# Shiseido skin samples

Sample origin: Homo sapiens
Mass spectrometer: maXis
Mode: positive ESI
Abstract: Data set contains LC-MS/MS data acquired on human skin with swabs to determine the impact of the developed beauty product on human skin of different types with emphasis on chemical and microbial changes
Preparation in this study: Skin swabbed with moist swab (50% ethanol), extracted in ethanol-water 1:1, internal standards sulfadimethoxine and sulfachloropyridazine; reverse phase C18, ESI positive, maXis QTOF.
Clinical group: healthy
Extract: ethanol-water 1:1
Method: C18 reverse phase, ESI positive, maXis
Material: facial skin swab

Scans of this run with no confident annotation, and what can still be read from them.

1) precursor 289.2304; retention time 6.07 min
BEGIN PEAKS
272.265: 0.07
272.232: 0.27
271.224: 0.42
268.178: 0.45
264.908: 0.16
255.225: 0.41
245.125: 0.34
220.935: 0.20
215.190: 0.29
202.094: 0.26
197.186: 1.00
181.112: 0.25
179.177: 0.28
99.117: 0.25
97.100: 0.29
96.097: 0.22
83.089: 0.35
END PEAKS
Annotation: Small ions: 99.117 C7H15+, 97.100 C7H13+. No confident formula. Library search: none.

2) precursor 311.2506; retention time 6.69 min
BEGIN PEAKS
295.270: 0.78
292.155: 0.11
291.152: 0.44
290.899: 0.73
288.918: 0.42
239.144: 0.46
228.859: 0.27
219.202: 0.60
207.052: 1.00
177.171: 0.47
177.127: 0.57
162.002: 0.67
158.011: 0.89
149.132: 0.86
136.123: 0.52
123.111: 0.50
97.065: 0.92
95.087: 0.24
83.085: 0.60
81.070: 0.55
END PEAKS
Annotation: Small ions: 95.087 C7H11+, 83.085 C6H11+. No confident formula. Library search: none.

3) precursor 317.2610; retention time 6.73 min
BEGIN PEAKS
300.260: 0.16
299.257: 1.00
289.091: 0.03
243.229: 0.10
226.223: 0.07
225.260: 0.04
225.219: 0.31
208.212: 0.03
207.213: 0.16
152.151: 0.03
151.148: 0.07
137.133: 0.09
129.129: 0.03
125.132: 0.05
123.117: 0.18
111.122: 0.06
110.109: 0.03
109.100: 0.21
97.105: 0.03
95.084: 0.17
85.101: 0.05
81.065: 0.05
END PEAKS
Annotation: Small ions: 125.132 C9H17+, 123.117 C9H15+, 85.101 C6H13+. No confident formula. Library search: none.

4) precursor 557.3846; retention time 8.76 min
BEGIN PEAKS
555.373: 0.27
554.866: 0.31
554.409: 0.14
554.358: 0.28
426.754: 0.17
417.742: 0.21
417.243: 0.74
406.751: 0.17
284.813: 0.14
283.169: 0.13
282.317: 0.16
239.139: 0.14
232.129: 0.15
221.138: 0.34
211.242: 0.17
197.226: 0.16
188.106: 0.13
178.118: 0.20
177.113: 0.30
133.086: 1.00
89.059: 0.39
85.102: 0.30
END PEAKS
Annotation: Small ions: 89.059 C4H9O2+, 85.102 C6H13+. Possible markers: 89.059 (polyethylene glycol unit). No confident formula. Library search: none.

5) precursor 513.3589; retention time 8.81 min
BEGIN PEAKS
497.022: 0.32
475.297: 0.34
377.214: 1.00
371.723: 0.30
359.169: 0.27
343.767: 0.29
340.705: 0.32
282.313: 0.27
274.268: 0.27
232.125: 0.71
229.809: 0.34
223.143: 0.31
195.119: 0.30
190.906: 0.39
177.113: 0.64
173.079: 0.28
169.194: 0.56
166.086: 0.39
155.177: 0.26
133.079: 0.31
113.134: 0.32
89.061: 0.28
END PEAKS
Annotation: Best ion formula, uncertain: C32H49O5+. Some main peaks are unassigned, so the spectrum may be mixed.

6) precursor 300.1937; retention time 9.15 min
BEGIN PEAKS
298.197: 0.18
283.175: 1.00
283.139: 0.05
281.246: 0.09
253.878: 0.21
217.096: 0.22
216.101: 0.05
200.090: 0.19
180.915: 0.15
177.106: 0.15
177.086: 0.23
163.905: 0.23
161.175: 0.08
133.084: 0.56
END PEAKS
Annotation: Best ion formula, uncertain: C19H26NO2+. This scan alone may not settle the call. Some main peaks are unassigned, so the spectrum may be mixed.
